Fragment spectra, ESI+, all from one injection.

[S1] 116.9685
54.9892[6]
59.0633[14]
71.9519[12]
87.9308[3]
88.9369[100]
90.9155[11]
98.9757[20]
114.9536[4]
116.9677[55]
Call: Likely inorganic or metal-containing ion. Confidence 0.80. RT = 163 s

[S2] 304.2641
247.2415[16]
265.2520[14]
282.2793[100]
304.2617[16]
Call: Ion formula probably C20H34NO+. Some main peaks are unassigned, so the spectrum may be mixed. RT = 164 s

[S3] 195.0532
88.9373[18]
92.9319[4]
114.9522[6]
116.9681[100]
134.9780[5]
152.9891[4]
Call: Likely inorganic or metal-containing ion. Confidence 0.80. RT = 166 s

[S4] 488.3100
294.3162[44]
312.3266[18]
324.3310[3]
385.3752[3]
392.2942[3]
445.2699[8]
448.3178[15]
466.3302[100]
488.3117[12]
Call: Ion formula probably C23H48NNaO6P+. Some main peaks are unassigned, so the spectrum may be mixed. RT = 173 s

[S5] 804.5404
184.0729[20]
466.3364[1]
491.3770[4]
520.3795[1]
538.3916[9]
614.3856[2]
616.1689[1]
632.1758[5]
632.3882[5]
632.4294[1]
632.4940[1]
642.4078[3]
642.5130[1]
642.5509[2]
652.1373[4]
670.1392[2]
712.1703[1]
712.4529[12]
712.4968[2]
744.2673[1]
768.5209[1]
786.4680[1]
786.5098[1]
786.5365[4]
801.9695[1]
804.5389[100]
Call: Ion formula probably C42H79NO11P+. RT = 175 s

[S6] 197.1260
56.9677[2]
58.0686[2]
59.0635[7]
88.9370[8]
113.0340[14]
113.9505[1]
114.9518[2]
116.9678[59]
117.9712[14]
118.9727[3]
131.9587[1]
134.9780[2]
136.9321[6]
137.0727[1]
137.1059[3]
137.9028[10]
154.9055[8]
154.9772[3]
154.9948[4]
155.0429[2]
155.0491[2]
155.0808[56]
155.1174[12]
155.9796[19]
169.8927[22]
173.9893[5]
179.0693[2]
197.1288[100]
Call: Ion formula probably C10H17N2O2+. RT = 180 s

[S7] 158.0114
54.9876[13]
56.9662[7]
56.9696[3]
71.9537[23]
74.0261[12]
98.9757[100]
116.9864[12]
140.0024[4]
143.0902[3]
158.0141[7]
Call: Likely inorganic or metal-containing ion. Confidence 0.80. RT = 184 s

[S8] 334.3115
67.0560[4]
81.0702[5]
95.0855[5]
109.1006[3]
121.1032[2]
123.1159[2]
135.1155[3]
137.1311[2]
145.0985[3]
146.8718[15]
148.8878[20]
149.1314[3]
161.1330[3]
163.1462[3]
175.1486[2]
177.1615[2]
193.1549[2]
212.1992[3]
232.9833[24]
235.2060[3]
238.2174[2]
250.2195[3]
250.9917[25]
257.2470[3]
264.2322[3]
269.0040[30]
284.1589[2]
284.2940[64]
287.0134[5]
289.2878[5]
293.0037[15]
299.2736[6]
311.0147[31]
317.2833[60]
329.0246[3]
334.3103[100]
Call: Ion formula C22H40NO+; adduct and structure open. RT = 197 s

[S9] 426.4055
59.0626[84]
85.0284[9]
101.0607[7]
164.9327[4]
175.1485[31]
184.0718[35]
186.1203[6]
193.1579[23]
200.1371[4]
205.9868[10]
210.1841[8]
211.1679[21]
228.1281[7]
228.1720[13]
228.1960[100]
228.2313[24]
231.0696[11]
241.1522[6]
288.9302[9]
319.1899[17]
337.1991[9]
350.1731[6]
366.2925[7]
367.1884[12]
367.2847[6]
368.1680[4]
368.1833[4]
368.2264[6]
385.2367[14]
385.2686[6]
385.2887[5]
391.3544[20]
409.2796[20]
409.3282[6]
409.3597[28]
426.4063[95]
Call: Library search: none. No confident formula. Fragments with one fitting formula: 101.0607 C5H9O2+, 85.0284 C4H5O2+. RT = 200 s

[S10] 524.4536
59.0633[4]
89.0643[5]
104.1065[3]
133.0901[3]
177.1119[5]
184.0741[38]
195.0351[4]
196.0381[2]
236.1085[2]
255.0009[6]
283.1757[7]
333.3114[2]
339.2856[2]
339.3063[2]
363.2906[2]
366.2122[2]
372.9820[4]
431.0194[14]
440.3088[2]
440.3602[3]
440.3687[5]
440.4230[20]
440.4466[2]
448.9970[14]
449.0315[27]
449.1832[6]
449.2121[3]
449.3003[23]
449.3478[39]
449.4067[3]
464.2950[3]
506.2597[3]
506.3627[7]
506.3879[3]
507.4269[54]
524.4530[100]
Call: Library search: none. No confident formula. Losses from the precursor: NH3 to 507.4269. Fragments with one fitting formula: 104.1065 C5H14NO+. RT = 208 s

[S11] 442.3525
71.0500[2]
145.0855[34] C7H13O3+
184.0727[2]
195.0339[2]
198.1478[2]
245.2272[5]
263.2372[11] C18H31O+
327.2954[2]
337.2749[67] C21H37O3+
341.3113[4]
379.2512[3]
382.2565[3]
382.2741[5]
383.2438[4]
406.0376[2]
407.2642[3]
407.3152[100] C25H43O4+
407.3830[2]
425.3201[14]
425.3842[2]
442.3531[50] precursor
Call: Ion formula probably C25H48NO5+. RT = 210 s

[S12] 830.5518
184.0731[16] C5H15NO4P+
618.0075[3]
788.5455[83] C42H79NO10P+
812.5463[9] C44H79NO10P+
830.5551[100] precursor
Call: Ion formula probably C44H81NO11P+. This scan alone may not settle the call. Confidence 0.67. RT = 216 s

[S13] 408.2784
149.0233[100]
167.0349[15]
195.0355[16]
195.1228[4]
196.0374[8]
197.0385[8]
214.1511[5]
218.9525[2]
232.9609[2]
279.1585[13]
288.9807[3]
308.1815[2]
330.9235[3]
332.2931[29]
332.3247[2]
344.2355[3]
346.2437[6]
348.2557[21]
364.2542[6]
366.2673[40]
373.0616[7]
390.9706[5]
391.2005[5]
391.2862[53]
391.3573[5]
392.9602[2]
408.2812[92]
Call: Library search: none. No confident formula. Losses from the precursor: C2H2O to 366.2673, C2H4O2 to 348.2557. RT = 218 s

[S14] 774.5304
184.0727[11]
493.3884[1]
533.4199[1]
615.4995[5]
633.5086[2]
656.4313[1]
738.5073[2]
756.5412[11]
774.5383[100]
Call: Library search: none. No confident formula. Losses from the precursor: 2 H2O to 738.5073, C2H8NO4P to 633.5086. RT = 236 s

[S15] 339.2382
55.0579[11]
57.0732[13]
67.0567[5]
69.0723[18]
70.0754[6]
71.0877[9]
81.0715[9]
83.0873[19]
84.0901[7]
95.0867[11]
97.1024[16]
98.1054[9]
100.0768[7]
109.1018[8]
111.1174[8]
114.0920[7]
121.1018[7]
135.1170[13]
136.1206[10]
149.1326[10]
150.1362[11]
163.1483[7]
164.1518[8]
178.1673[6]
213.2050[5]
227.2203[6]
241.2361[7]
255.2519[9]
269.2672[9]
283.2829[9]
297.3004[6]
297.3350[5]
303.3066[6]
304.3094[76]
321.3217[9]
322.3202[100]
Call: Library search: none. No confident formula. Fragments with one fitting formula: 135.1170 C10H15+, 121.1018 C9H13+, 114.0920 C6H12NO+, 111.1174 C8H15+, 109.1018 C8H13+. RT = 270 s

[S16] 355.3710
57.0731[2]
69.0718[3]
83.0865[4]
95.0864[2]
97.1020[4]
111.1170[2]
135.1167[3]
149.1323[3]
163.1482[2]
303.3062[14]
321.3166[25]
338.3431[100] C22H44NO+
339.3472[4]
344.3522[9]
Call: Ion formula probably C22H47N2O+. Confidence 0.81. RT = 271 s

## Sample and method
Sample origin: Rattus norvegicus
Preparation in this study: Lipid extraction from supraspinatus muscle.
Run details: health: rotator cuff tear; setting: left shoulder; time: 30 days after surgery; material: supraspinatus muscle
Study: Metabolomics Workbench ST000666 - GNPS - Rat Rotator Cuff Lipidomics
